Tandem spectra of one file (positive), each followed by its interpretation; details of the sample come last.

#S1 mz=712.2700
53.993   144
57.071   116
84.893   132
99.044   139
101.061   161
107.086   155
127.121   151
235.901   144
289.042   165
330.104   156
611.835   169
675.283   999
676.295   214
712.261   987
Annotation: Neutral losses: HCl to 676.295. Fragments with one fitting formula: 107.086 C8H11+, 101.061 C5H9O2+, 57.071 C4H9+. No formula scored well. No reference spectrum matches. RT = 1.5 min

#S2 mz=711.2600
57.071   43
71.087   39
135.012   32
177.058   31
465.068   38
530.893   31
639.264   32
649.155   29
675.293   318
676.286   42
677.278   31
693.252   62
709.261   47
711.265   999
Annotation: Neutral losses: H2O to 693.252. No formula scored well. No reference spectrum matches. RT = 1.4 min

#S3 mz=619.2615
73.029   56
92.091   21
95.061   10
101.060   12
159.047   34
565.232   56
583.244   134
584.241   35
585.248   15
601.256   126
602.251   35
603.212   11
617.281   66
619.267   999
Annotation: Neutral losses: H2O to 601.256, 2 H2O to 583.244, 3 H2O to 565.232. Fragments with one fitting formula: 101.060 C5H9O2+, 95.061 C5H7N2+, 73.029 C3H5O2+. No formula scored well. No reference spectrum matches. RT = 1.5 min

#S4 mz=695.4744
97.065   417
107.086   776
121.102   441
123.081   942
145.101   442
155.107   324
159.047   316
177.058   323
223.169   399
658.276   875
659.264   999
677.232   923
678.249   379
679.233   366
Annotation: Fragments with one fitting formula: 155.107 C9H15O2+, 145.101 C11H13+, 123.081 C8H11O+, 107.086 C8H11+, 97.065 C6H9O+. No formula scored well. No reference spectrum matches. RT = 1.5 min

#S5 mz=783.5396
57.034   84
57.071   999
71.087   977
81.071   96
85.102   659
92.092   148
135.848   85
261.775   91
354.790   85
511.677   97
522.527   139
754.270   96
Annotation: Fragments with one fitting formula: 85.102 C6H13+, 81.071 C6H9+, 71.087 C5H11+, 57.034 C3H5O+. No formula scored well. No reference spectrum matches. RT = 1.6 min

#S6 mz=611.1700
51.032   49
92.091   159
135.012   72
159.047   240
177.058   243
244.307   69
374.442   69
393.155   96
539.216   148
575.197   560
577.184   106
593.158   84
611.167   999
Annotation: Neutral losses: H2S to 577.184, HCl to 575.197. No formula scored well. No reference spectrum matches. RT = 1.5 min

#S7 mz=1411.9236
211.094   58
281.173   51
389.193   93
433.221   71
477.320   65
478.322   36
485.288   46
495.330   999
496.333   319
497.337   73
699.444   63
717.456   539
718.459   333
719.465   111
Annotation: Main product ions: 477.320 C26H46NaO6+, 433.221 C22H34NaO7+. Best ion formula, uncertain: C78H132NaO20+. RT = 1.4 min

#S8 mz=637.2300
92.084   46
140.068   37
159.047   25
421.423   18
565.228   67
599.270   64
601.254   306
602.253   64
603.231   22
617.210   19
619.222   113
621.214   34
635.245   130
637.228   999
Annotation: Neutral losses: H2O to 619.222, HCl to 601.254. No formula scored well. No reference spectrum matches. RT = 1.4 min

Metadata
Organism or sample type: Theonella swinhoei
MS platform: Q Exactive
Preparation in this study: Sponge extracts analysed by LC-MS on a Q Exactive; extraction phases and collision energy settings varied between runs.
Sample metadata: extract: 3-phase extraction
Data set: Theonella swinhoei (white chemotype)
